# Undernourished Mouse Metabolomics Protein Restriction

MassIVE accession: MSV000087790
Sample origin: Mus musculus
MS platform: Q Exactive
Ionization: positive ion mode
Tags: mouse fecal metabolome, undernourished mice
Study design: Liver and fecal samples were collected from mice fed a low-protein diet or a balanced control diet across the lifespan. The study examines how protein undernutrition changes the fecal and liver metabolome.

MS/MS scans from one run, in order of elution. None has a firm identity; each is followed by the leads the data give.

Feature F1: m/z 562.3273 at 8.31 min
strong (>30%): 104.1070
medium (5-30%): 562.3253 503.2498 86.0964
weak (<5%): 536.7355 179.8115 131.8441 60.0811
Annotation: Assigned ions: 503.2498 C23H45KO7P+, 104.1070 C5H14NO+, 86.0964 C5H12N+, 60.0811 C3H10N+. A weak lead: LPC 18:0, C26H54NO7P, [M+K]+. Estimated probability 0.56.

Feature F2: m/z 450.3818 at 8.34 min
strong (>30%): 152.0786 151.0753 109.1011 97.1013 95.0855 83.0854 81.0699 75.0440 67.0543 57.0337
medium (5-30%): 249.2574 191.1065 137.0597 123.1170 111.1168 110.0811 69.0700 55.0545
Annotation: Ion C24H52NO6+, likely [M+NH4]+ of C24H48O6; structure open. This scan alone may not settle the call. Estimated probability 0.88.

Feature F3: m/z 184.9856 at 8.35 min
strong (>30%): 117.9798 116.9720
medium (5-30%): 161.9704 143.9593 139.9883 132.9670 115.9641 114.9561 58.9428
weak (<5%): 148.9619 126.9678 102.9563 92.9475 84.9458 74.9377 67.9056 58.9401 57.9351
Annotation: Likely inorganic or metal-containing ion. Estimated probability 0.80.

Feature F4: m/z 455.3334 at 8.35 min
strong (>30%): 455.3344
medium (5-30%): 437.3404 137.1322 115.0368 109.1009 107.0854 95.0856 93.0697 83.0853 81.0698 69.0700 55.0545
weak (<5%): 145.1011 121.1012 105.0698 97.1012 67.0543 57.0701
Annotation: By mass alone: 107.0854 C8H11+, 95.0856 C7H11+, 81.0698 C6H9+, 69.0700 C5H9+, 55.0545 C4H7+. No formula scored well. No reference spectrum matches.

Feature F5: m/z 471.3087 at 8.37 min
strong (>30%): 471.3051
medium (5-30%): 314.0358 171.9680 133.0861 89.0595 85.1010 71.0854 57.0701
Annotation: Ion C24H48KO6+, likely [M+K]+ of C24H48O6; structure open. Another ion of the same compound would help confirm this. Estimated probability 0.71.

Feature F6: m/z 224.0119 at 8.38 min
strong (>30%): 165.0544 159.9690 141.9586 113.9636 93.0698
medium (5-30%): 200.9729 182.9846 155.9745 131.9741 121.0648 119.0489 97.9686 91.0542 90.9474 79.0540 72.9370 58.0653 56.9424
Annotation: Likely inorganic or metal-containing ion. Estimated probability 0.80.

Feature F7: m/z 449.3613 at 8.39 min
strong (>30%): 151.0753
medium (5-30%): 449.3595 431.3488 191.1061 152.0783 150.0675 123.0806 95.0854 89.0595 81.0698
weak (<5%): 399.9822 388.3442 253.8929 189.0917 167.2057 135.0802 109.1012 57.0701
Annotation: Ion C28H49O4+, likely [M+H]+ of C28H48O4; structure open. Likely class: Prenol lipids. This scan alone may not settle the call. Estimated probability 0.86.

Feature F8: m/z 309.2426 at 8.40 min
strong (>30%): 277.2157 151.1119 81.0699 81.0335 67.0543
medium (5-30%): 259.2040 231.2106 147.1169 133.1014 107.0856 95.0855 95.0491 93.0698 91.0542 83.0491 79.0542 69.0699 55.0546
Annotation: Neutral losses: CH4O to 277.2157. Assigned ions: 277.2157 C18H29O2+, 81.0699 C6H9+, 81.0335 C5H5O+, 67.0543 C5H7+. A weak lead: FA 18:3;O methyl ester, C19H32O3, [M+H]+. Estimated probability 0.61.

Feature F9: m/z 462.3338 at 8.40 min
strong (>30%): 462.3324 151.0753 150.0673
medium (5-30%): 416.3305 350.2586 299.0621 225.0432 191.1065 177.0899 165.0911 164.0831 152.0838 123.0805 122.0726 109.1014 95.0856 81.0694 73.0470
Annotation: Likely siloxane background ion. This scan alone may not settle the call. Estimated probability 0.93.

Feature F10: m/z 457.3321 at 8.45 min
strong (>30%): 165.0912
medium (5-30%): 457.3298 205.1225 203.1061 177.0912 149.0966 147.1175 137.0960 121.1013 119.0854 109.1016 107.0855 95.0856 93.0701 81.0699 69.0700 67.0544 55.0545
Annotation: Peaks explained: 205.1225 C13H17O2+, 203.1061 C13H15O2+, 165.0912 C10H13O2+, 81.0699 C6H9+. [M+H]+ of C29H44O4; a weak lead is CC(=CCCC(C)=CCCC1(C)CCc2c(C)c(O)c(C)c(C)c2O1)CCC=C(CO)CO or something close to it. Likely class: Prenol lipids. Estimated probability 0.50.
Possible structures for C29H44O4 [M+H]+ (probability): CC(=CCCC(C)=CCCC1(C)CCc2c(C)c(O)c(C)c(C)c2O1)CCC=C(CO)CO: 15%; CC(=CCCC1(C)CCc2c(C)c(O)c(C)c(C)c2O1)CCC=C(C)CCCC(C)C(=O)O (in silico): 5%; something else: 80%

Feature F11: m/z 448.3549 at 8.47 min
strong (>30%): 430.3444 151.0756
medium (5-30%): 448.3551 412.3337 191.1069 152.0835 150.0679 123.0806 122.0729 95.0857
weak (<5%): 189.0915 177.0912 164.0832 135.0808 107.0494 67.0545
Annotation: Neutral losses: H2O to 430.3444, 2 H2O to 412.3337. By mass alone: 95.0857 C7H11+. Formula candidates: C26H46N3O3+, score 0.87. The first would be C26H45N3O3 as [M+H]+. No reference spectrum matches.

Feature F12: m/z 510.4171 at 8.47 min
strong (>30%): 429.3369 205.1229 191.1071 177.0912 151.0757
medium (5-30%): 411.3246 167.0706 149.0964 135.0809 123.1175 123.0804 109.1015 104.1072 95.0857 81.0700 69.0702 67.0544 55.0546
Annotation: Fragments: 191.1071 C12H15O2+, 151.0757 C9H11O2+. Ion formula probably C30H56NO5+. Estimated probability 0.74.

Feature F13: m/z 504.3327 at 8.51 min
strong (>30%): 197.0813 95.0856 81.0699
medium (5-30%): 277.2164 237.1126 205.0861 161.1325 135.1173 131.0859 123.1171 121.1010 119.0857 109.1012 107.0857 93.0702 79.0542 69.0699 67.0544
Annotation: Fragments: 197.0813 C10H13O4+, 95.0856 C7H11+, 81.0699 C6H9+. Ion C29H46NO6+, likely [M+NH4]+ of C29H42O6; structure open. Estimated probability 0.85.

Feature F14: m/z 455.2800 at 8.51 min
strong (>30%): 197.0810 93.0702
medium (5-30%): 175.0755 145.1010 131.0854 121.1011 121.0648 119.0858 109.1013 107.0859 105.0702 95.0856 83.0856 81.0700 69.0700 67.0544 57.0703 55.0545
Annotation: Ion formula probably C28H39O5+. This spectrum alone may not be enough to confirm it. Estimated probability 0.60.

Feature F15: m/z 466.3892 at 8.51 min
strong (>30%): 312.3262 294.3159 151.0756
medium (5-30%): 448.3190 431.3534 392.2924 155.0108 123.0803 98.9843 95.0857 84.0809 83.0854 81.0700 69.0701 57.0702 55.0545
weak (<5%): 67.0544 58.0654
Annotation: Formula candidates: C28H52NO4+, score 0.55. If C28H52NO4+: assigned ions: 294.3159 C20H40N+, 151.0756 C9H11O2+. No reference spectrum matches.

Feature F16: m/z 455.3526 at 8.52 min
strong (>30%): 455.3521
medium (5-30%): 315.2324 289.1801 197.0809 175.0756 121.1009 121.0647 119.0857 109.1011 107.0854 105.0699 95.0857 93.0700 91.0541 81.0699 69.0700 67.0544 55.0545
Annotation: Main product ions: 109.1011 C8H13+, 107.0854 C8H11+, 95.0857 C7H11+, 69.0700 C5H9+. The ion is C30H47O3+. Estimated probability 1.00.

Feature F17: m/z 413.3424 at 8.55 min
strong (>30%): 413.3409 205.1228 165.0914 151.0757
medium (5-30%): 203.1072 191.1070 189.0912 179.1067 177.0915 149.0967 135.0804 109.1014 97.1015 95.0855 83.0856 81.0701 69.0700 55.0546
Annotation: Fragment formulas: 205.1228 C13H17O2+, 191.1070 C12H15O2+, 165.0914 C10H13O2+, 151.0757 C9H11O2+. [M+H]+ of C28H44O2; a weak lead is CC(C)=CCCC(C)CCCC(C)=CCCC1(C)CCc2cc(O)c(C)c(C)c2O1 or something close to it. Likely class: Prenol lipids. Estimated probability 0.52.
Possible structures for C28H44O2 [M+H]+ (probability): CC(C)=CCCC(C)CCCC(C)=CCCC1(C)CCc2cc(O)c(C)c(C)c2O1: 37%; CC(=CCCC1(C)CCc2c(C)c(O)cc(C)c2O1)CCC=C(C)CCCC(C)C: 20%; C=CC(C(C)CCC=C(C)CCCC(C)C)C1(C)CCc2c(C)c(O)cc(C)c2O1: 3%; something else: 40%

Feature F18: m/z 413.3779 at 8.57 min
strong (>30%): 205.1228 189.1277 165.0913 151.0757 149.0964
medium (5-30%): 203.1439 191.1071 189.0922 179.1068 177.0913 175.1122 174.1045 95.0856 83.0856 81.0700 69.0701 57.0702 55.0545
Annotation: Fragments: 189.1277 C13H17O+, 149.0964 C10H13O+, 95.0856 C7H11+, 69.0701 C5H9+. [M+H-H2O]+ of C29H50O2; a weak lead is alpha-Tocopherol, Cc1c(C)c2c(c(C)c1O)CCC(C)(CCCC(C)CCCC(C)CCCC(C)C)O2 or something close to it. Estimated probability 0.53.
Possible structures for C29H50O2 [M+H-H2O]+ (probability): alpha-Tocopherol, Cc1c(C)c2c(c(C)c1O)CCC(C)(CCCC(C)CCCC(C)CCCC(C)C)O2: 53%; something else: 47%

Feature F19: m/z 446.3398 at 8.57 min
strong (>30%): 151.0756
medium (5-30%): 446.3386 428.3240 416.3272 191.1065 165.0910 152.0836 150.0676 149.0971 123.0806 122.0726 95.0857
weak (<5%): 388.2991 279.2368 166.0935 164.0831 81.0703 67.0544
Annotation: By mass alone: 149.0971 C10H13O+, 95.0857 C7H11+. No formula scored well. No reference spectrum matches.

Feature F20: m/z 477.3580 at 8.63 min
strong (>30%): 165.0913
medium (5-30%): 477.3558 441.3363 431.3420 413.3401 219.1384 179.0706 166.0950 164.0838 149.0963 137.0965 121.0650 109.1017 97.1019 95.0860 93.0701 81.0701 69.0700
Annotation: Neutral losses: 2 H2O to 441.3363. Ion C29H49O5+, likely [M+H]+ of C29H48O5; structure open. Likely class: Prenol lipids. Estimated probability 0.81.

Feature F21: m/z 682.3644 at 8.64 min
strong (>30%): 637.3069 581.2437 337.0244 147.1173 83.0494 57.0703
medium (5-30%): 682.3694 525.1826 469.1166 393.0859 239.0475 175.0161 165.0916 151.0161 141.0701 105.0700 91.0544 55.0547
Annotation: Neutral losses: C2H7N to 637.3069. By mass alone: 147.1173 C11H15+, 141.0701 C11H9+, 105.0700 C8H9+, 91.0544 C7H7+, 57.0703 C4H9+. No formula scored well. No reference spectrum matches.

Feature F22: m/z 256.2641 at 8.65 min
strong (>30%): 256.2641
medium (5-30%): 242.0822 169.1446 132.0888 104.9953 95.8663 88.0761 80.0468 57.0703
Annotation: Fragment formulas: 88.0761 C4H10NO+, 57.0703 C4H9+. Ion C16H34NO+, likely [M+H]+ of C16H33NO; structure open.

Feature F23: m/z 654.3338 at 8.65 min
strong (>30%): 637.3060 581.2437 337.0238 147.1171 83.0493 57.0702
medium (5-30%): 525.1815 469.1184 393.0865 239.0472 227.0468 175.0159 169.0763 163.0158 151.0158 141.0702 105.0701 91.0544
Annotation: Neutral losses: NH3 to 637.3060. Tentatively CC(C)(C)c1ccc(OP2(=O)OCC3(CO2)COP(=O)(Oc2ccc(C(C)(C)C)cc2C(C)(C)C)OC3)c(C(C)(C)C)c1 (C33H50O8P2, [M+NH4]+). Estimated probability 0.51.
Possible structures for C33H50O8P2 [M+NH4]+ (probability): CC(C)(C)c1ccc(OP2(=O)OCC3(CO2)COP(=O)(Oc2ccc(C(C)(C)C)cc2C(C)(C)C)OC3)c(C(C)(C)C)c1: 51%; something else: 49%

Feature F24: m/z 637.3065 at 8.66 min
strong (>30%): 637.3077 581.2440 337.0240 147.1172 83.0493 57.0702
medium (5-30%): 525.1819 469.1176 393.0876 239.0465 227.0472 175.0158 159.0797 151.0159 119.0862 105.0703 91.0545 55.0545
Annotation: Neutral losses: C4H8 to 581.2440. Assigned ions: 581.2440 C29H43O8P2+, 83.0493 C5H7O+. Ion formula probably C33H51O8P2+. Estimated probability 0.66.

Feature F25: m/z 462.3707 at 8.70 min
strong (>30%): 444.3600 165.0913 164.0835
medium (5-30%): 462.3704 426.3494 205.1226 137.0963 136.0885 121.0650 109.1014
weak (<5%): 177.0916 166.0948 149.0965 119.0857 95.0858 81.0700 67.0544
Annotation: Neutral losses: H2O to 444.3600, 2 H2O to 426.3494. Formula candidates: C27H48N3O3+, score 0.67; C25H53NO4P+, score 0.28. The first would be C27H47N3O3 as [M+H]+. If C27H48N3O3+: main product ions: 444.3600 C27H46N3O2+, 165.0913 C10H13O2+. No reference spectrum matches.
